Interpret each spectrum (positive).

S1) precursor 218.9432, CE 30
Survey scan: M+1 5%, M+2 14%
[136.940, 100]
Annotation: Reads as inorganic or metal-containing ion. Confidence 0.80. Retention 0.4 min.

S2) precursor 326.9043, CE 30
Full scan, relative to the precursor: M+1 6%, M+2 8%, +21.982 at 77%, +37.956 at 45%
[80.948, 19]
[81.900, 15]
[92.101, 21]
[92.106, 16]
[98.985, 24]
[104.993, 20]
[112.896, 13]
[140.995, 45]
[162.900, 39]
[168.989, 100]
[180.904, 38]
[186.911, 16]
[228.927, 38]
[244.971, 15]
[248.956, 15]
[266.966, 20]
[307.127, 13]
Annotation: Ion formula probably C3H7KNaO10P2+. Another ion of the same compound would help confirm this. Much of the strong signal is not assigned to this ion. Retention 0.4 min.

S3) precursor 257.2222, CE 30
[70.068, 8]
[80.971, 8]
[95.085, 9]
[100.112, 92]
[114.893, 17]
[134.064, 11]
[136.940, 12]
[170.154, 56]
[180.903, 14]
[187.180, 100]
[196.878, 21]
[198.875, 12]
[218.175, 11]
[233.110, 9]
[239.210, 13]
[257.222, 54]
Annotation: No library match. No confident formula. Small ions: 100.112 C6H14N+, 95.085 C7H11+. The spectrum may be mixed. Retention 0.4 min.

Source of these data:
Sample origin: Homo sapiens
Acquired on: Thermo Q Exactive Orbitrap
Extract: MeOH:MeCN:H2O (5:3:2)
Material: cultured CD34+-derived reticulocytes
Method: lipidomics, positive mode
Dataset: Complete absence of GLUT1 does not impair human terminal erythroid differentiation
